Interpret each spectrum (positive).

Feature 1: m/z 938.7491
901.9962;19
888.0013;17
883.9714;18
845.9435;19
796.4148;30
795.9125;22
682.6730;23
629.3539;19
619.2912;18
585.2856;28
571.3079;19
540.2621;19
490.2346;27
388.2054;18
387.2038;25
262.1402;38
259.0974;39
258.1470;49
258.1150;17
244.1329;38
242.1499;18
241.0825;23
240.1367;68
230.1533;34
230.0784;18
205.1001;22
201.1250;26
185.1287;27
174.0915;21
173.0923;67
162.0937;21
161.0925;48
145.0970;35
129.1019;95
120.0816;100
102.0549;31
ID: Low-mass fragments fit 145.0970 C6H13N2O2+, 120.0816 C8H10N+, 102.0549 C4H8NO2+. No confident formula. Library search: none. Observed at 6.4 min.

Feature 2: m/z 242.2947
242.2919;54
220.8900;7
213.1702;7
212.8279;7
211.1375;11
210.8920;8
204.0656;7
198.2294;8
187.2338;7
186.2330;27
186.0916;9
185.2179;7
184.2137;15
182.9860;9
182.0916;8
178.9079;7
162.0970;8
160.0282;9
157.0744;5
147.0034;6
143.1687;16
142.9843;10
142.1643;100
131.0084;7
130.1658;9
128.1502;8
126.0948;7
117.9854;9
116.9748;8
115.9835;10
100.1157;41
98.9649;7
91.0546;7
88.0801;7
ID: Neutral losses: C4H8 to 186.2330. No confident formula. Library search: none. Observed at 13.6 min.

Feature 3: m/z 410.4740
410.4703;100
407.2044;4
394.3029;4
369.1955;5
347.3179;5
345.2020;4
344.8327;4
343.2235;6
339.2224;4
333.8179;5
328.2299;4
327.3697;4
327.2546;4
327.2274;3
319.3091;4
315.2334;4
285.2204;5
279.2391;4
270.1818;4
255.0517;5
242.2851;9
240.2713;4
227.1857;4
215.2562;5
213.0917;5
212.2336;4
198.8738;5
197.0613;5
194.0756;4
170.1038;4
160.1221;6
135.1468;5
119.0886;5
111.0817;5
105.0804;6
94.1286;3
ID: Tentative composition C28H60N+. A better scan would help confirm this. Observed at 8.8 min.

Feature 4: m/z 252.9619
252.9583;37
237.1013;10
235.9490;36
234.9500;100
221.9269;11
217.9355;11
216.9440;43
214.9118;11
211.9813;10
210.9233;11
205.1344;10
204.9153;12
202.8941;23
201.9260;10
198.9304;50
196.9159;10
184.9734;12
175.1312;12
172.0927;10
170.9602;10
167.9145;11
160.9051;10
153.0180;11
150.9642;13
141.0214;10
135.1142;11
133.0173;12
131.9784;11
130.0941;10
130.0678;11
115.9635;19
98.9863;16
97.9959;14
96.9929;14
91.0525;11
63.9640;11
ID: Reads as inorganic or metal-containing ion. Confidence 0.65. Observed at 1.6 min.

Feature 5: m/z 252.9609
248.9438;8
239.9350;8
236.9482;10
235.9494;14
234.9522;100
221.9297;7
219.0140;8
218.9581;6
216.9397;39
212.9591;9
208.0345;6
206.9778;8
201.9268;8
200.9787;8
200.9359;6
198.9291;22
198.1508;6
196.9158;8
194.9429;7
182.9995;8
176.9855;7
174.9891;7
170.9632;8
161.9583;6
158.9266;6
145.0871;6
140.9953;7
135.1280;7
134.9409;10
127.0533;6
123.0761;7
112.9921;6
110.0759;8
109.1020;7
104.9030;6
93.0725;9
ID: Reads as inorganic or metal-containing ion. Confidence 0.65. Observed at 2.4 min.

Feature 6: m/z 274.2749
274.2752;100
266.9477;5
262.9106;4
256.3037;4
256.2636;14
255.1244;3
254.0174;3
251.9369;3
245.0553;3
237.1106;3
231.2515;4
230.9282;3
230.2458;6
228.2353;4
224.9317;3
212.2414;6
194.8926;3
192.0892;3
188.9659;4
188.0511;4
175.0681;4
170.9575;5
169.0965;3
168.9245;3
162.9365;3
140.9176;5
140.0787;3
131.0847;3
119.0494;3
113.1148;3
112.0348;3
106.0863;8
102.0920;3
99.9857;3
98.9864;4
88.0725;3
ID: Tentative composition C16H36NO2+. Observed at 5.2 min.

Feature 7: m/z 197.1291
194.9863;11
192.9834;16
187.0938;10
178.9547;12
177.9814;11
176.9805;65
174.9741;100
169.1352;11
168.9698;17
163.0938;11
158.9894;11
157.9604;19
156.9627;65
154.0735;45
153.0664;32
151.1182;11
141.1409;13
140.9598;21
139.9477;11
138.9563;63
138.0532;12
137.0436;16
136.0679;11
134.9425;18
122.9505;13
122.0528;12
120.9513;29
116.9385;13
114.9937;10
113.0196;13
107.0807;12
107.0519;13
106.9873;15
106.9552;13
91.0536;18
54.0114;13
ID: Low-mass fragments fit 107.0807 C3H11N2O2+, 91.0536 C7H7+. No confident formula. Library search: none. Observed at 2.7 min.

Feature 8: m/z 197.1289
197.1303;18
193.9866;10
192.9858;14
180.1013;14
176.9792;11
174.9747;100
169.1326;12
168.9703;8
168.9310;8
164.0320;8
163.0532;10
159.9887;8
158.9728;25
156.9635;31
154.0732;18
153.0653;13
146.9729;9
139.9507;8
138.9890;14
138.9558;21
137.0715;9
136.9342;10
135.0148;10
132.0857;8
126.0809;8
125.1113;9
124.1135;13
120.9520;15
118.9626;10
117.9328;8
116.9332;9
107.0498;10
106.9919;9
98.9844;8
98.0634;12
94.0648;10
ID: Tentative composition C10H17N2O2+. Some main peaks are unassigned, so the spectrum may be mixed. Observed at 0.6 min.

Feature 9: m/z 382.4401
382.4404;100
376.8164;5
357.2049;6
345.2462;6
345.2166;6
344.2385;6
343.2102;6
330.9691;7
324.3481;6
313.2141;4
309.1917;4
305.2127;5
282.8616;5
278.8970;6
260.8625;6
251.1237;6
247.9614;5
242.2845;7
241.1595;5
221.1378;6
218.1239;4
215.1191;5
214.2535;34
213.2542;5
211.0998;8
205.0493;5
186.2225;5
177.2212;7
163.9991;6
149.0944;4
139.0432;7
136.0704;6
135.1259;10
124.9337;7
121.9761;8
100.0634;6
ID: Tentative composition C26H56N+. Observed at 8.3 min.

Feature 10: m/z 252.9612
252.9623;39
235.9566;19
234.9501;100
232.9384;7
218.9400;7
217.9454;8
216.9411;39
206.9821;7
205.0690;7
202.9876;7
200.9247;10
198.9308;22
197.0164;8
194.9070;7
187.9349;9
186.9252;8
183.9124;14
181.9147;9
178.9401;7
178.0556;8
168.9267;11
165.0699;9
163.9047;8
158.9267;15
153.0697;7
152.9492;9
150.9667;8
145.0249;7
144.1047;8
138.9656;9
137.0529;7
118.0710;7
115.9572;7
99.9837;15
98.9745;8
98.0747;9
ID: Reads as inorganic or metal-containing ion. Confidence 0.65. Observed at 2.3 min.

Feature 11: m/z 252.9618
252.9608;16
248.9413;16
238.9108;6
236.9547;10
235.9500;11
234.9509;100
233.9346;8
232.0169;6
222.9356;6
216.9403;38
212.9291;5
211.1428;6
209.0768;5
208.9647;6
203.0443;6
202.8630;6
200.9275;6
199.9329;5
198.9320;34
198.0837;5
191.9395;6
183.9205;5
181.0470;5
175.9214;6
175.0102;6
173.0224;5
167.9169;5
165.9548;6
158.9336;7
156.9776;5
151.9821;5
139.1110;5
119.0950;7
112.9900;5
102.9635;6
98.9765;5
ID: Reads as inorganic or metal-containing ion. Confidence 0.65. Observed at 1.5 min.

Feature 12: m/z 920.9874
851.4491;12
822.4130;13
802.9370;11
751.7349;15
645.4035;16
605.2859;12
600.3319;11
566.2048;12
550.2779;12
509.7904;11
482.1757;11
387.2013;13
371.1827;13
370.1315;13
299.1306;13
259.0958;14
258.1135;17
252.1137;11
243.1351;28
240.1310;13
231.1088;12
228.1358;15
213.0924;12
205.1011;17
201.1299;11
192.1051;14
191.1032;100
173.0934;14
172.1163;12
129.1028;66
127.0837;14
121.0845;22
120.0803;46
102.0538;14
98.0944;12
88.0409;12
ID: Low-mass fragments fit 129.1028 C6H13N2O+, 120.0803 C8H10N+. No confident formula. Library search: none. Observed at 5.8 min.

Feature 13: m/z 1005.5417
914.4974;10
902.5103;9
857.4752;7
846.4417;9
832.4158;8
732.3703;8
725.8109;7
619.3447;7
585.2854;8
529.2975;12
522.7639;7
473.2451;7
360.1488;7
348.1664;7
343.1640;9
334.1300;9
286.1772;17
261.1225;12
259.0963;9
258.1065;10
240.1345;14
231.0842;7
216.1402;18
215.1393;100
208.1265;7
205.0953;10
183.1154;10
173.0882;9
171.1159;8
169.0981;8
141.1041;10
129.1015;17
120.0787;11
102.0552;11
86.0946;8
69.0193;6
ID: Low-mass fragments fit 171.1159 C13H15+, 102.0552 C4H8NO2+. No confident formula. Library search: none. Observed at 6.3 min.

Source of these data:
MS platform: maXis
Method: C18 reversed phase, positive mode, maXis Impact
Run type: blank
Title: Metabolome vs Metagenome Project
